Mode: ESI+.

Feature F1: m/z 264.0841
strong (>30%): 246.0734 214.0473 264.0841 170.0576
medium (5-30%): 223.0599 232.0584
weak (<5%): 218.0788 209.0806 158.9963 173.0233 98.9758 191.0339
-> Neutral losses: H2O to 246.0734, CH4O to 232.0584. Fragments: 246.0734 C11H13NNaO4+, 232.0584 C10H11NNaO4+, 223.0599 C11H11O5+, 218.0788 C10H13NNaO3+, 170.0576 C9H9NNaO+. C11H15NNaO5+; most likely C11H15NO5 as [M+Na]+. No structure assigned. Estimated probability 0.86. It comes off at 2.9 min.

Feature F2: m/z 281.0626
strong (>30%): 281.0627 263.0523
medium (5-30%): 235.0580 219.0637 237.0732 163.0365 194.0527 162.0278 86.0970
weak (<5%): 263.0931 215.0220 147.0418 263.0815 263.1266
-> Neutral losses: H2O to 263.0523, CO2 to 237.0732, CH2O2 to 235.0580. C11H14NaO7+; most likely C11H14O7 as [M+Na]+. No structure assigned. Estimated probability 0.86. It comes off at 2.9 min.

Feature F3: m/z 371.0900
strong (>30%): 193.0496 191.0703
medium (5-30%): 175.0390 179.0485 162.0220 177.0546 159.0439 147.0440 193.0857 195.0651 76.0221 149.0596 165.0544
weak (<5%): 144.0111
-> Ranked ion formulas (unconfirmed): C15H19N2O7S+ (97% of fragment height). It comes off at 2.7 min.

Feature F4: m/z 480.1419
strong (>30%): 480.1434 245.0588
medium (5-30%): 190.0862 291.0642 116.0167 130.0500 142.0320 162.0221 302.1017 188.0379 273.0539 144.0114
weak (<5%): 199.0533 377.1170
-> By mass alone: 130.0500 C5H8NO3+. It comes off at 2.7 min.

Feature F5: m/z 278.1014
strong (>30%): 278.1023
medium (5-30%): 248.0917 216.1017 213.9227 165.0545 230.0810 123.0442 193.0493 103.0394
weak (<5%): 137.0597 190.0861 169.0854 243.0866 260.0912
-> Neutral losses: CH2O to 248.0917. By mass alone: 123.0442 C7H7O2+, 103.0394 C4H7O3+. It comes off at 2.7 min.

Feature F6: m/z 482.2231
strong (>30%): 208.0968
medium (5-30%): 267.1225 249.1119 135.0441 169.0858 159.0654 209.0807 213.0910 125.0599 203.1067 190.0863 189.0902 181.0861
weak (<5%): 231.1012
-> Assigned ions: 249.1119 C14H17O4+, 209.0807 C11H13O4+, 208.0968 C11H14NO3+, 169.0858 C9H13O3+, 159.0654 C7H11O4+, 135.0441 C8H7O2+. Tentative composition C20H36NO12+. Estimated probability 0.70. It comes off at 2.7 min.

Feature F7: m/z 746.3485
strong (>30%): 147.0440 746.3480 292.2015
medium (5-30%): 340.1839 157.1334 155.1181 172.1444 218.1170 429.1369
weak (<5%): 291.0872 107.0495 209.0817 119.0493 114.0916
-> Assigned ions: 429.1369 C14H25N2O13+, 291.0872 C15H15O6+, 172.1444 C8H18N3O+, 157.1334 C8H17N2O+, 155.1181 C8H15N2O+, 147.0440 C9H7O2+. Tentative composition C37H52N3O13+. Estimated probability 0.58. It comes off at 2.8 min.

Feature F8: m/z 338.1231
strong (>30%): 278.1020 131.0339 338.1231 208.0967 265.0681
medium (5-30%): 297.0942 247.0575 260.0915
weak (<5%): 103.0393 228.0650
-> Neutral losses: C2H4O2 to 278.1020. Fragment formulas: 278.1020 C14H16NO5+, 260.0915 C14H14NO4+, 208.0967 C11H14NO3+, 131.0339 C5H7O4+. Tentative composition C16H20NO7+. Estimated probability 0.58. It comes off at 2.8 min.

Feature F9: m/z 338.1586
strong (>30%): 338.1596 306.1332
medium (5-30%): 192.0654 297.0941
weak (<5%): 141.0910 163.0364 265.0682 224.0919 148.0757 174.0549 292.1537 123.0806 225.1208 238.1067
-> Neutral losses: CH4O to 306.1332. Tentative composition C17H24NO6+. This scan alone may not settle the call. Estimated probability 0.69. It comes off at 2.9 min.

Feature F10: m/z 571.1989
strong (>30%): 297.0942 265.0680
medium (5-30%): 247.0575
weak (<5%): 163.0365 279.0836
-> Peaks explained: 297.0942 C12H18NaO7+, 265.0680 C11H14NaO6+, 247.0575 C11H12NaO5+. Tentative composition C24H36NaO14+. Estimated probability 0.74. It comes off at 2.8 min.

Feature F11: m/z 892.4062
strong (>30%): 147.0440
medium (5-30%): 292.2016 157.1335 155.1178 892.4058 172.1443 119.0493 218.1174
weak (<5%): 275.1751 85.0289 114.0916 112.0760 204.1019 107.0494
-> Peaks explained: 292.2016 C16H26N3O2+, 172.1443 C8H18N3O+, 157.1335 C8H17N2O+, 155.1178 C8H15N2O+, 147.0440 C9H7O2+, 119.0493 C8H7O+. Tentative composition C43H62N3O17+. Estimated probability 0.68. It comes off at 2.7 min.

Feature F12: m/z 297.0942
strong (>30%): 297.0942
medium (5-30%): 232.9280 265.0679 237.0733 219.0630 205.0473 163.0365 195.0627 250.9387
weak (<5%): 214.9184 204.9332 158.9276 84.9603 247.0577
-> Neutral losses: CH4O to 265.0679, C2H4O2 to 237.0733. Fragments: 265.0679 C11H14NaO6+, 237.0733 C10H14NaO5+, 219.0630 C10H12NaO4+, 205.0473 C9H10NaO4+. C12H18NaO7+; most likely C12H18O7 as [M+Na]+. No structure assigned. Estimated probability 0.73. It comes off at 2.6 min.

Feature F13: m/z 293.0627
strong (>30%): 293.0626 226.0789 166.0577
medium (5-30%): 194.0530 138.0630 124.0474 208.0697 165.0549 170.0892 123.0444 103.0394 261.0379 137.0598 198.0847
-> Neutral losses: CH4O to 261.0379. Ion formula C12H14NaO7+; adduct and structure open. This ion alone may not settle the call. Much of the strong signal is not assigned to this ion. It comes off at 2.6 min.

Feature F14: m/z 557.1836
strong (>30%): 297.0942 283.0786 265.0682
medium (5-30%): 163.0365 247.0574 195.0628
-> Fragment formulas: 297.0942 C12H18NaO7+, 283.0786 C11H16NaO7+. Tentative composition C23H34NaO14+. Estimated probability 0.50. It comes off at 2.7 min.

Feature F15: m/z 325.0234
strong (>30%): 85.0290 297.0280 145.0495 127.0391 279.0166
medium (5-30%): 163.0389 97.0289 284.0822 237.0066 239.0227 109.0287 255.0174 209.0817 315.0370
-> Neutral losses: C3H2O3 to 239.0227. By mass alone: 127.0391 C6H7O3+, 97.0289 C5H5O2+, 85.0290 C4H5O2+. Ranked ion formulas (unconfirmed): C10H13O10S+ (82% of fragment height). It comes off at 2.7 min.

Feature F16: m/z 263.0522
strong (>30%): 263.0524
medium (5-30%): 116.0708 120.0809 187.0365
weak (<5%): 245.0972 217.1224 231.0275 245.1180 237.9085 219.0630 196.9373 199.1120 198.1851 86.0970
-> Neutral losses: CH4O to 231.0275, CO2 to 219.0630. By mass alone: 116.0708 C5H10NO2+. It comes off at 2.7 min.

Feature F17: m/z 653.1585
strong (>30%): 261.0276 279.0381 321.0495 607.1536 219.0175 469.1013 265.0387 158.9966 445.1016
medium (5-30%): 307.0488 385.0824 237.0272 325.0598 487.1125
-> Neutral losses: CH2O2 to 607.1536. Ranked ion formulas (unconfirmed): C35H29N2O9S+ (96% of fragment height). It comes off at 2.8 min.

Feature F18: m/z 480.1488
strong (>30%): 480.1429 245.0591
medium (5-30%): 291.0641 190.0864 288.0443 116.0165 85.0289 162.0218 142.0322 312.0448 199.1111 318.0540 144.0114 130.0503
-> By mass alone: 130.0503 C5H8NO3+, 85.0289 C4H5O2+. It comes off at 2.7 min.

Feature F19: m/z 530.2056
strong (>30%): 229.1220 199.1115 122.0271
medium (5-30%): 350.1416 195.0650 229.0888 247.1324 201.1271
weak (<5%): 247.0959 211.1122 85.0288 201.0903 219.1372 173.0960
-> Peaks explained: 350.1416 C18H24NO4S+, 229.1220 C15H17O2+, 201.1271 C14H17O+, 199.1115 C14H15O+, 195.0650 C10H11O4+, 122.0271 C3H8NO2S+. C24H36NO10S+; most likely C24H35NO10S as [M+H]+. No structure assigned. Likely class: Organooxygen compounds. Estimated probability 0.84. It comes off at 2.9 min.

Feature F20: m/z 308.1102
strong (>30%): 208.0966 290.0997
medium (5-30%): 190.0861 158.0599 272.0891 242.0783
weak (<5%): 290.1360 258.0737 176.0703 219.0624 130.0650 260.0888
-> Likely calcium adduct ion: CaC7H23N3O6Na+. Estimated probability 0.51. It comes off at 2.9 min.

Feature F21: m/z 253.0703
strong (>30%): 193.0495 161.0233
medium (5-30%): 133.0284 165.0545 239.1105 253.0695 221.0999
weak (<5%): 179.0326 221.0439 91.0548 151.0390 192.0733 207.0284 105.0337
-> Neutral losses: C2H4O2 to 193.0495. Assigned ions: 193.0495 C10H9O4+, 165.0545 C9H9O3+, 161.0233 C9H5O3+, 133.0284 C8H5O2+. C12H13O6+; most likely C12H12O6 as [M+H]+. No structure assigned. Estimated probability 0.83. It comes off at 2.9 min.

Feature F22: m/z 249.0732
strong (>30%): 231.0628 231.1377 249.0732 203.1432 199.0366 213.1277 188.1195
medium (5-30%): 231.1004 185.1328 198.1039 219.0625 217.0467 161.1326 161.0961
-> Neutral losses: H2O to 231.0628, CH2O to 219.0625, CH4O to 217.0467. Main product ions: 231.0628 C11H12NaO4+, 219.0625 C10H12NaO4+. [M+Na]+ of C11H14O5; best candidate, uncertain: Genipin, COC(=O)C1=COC(O)C2C(CO)=CCC12. Much of the strong signal is not assigned to this ion. It comes off at 2.9 min.

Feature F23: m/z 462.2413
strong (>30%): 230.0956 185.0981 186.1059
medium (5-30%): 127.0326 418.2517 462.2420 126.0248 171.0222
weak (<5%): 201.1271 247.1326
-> Neutral losses: CO2 to 418.2517. Ranked ion formulas (unconfirmed): C24H36N3O4S+ (94% of fragment height). It comes off at 2.8 min.

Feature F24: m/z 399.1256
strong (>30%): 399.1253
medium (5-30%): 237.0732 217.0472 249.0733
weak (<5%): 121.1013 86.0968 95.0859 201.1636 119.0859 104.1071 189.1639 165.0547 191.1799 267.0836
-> Neutral losses: C5H8O4 to 267.0836, C6H10O5 to 237.0732. By mass alone: 121.1013 C9H13+, 95.0859 C7H11+, 86.0968 C5H12N+. Commonly read as 86.0968 (leucine or isoleucine immonium), though other structures fit. It comes off at 2.9 min.

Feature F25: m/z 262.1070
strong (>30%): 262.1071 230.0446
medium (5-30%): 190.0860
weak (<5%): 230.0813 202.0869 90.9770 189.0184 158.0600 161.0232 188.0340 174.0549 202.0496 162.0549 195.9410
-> Likely calcium adduct ion: CaC8H20N3O4+. Estimated probability 0.64. It comes off at 2.9 min.

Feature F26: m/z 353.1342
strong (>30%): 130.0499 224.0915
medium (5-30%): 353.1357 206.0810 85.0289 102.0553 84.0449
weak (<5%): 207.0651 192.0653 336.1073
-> Neutral losses: C5H7NO3 to 224.0915. Tentative composition C16H21N2O7+. This scan alone may not settle the call. Estimated probability 0.75. It comes off at 2.8 min.

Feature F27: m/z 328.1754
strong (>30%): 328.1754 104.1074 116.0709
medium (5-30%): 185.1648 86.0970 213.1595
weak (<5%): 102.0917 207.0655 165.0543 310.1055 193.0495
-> Tentative composition C16H26NO6+. This ion alone may not settle the call. Estimated probability 0.59. It comes off at 2.6 min.

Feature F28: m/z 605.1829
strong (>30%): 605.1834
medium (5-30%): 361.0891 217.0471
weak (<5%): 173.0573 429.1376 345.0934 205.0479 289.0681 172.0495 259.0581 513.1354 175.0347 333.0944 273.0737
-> Peaks explained: 429.1376 C17H26NaO11+, 361.0891 C16H18NaO8+, 217.0471 C10H10NaO4+, 173.0573 C9H10NaO2+. C27H34NaO14+; most likely C27H34O14 as [M+Na]+. No structure assigned. Estimated probability 0.72. It comes off at 2.9 min.

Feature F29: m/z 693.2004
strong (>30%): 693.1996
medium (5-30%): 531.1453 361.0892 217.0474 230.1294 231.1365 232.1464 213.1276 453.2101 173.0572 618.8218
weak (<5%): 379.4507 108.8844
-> Fragments: 361.0892 C16H18NaO8+, 217.0474 C10H10NaO4+. C30H38NaO17+; most likely C30H38O17 as [M+Na]+. No structure assigned. Estimated probability 0.95. It comes off at 2.9 min.

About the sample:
Species: Stachytarpheta cayennensis
Acquired on: Q Exactive
Preparation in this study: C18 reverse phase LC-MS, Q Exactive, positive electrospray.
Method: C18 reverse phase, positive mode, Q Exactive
Extract: methanol-water (4:1)
Material: plant
Latitude and longitude as deposited: 21.63 N, 158.05 W
Project: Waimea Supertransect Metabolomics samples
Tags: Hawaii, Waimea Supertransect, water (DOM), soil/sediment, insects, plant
